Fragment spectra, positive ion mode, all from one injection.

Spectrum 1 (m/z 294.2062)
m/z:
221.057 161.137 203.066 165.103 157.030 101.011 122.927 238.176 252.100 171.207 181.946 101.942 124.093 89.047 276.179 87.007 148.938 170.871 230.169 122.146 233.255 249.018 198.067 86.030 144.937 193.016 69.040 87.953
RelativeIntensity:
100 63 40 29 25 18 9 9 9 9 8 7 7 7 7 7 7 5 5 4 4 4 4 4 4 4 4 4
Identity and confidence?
Tentative composition C17H28NO3+. Some main peaks are unassigned, so the spectrum may be mixed. RT 52.4 min.

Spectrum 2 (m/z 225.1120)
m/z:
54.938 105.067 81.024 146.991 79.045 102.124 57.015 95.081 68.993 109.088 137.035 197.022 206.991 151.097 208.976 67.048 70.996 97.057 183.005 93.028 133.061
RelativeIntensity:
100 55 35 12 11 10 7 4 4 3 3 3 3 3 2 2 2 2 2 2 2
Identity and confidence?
The ion is C12H17O4+. This scan alone may not settle the call. Some main peaks are unassigned, so the spectrum may be mixed. RT 52.3 min.

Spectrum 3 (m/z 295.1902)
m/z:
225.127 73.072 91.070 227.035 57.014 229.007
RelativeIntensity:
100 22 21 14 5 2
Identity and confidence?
Reads as siloxane background ion. This scan alone may not settle the call. RT 52.4 min.

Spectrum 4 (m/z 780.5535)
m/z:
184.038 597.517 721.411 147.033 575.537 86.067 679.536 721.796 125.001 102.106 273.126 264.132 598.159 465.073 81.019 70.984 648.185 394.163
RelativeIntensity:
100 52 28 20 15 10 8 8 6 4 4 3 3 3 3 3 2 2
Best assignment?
Probably PC 36:5, C44H78NO8P, as [M+H]+. RT 52.4 min.
Peaks:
184.038 C11H6NO2+
575.537 C38H71O3+

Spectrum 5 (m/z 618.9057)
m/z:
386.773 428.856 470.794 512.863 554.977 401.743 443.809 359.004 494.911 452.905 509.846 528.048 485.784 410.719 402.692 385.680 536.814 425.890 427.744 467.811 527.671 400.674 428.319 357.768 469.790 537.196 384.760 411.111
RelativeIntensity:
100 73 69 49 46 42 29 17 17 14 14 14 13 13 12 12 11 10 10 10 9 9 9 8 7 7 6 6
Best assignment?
Reads as inorganic or metal-containing ion. RT 52.4 min.

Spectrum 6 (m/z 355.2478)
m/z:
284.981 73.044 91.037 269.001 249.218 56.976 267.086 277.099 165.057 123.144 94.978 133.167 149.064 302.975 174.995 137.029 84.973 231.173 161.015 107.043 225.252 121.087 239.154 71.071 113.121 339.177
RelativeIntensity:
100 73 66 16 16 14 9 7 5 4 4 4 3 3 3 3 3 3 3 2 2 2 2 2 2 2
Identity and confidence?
Reads as siloxane background ion. This scan alone may not settle the call. RT 52.4 min.

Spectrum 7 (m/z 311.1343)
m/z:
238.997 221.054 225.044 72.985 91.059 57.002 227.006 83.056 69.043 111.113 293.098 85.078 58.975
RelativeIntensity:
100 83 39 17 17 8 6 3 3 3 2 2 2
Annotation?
Reads as siloxane background ion. This scan alone may not settle the call. RT 52.4 min.

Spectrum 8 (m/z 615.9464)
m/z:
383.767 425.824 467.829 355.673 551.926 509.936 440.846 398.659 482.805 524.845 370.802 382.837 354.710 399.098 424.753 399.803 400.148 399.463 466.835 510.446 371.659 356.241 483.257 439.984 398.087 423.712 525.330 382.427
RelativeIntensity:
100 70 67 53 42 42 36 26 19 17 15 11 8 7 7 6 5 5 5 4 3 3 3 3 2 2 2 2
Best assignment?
Reads as inorganic or metal-containing ion. RT 52.4 min.

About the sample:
Organism: Homo sapiens
Acquired on: Orbitrap Eclipse
Material: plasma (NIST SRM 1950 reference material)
Method: MS/MS in quadrupole linear ion trap
Dataset: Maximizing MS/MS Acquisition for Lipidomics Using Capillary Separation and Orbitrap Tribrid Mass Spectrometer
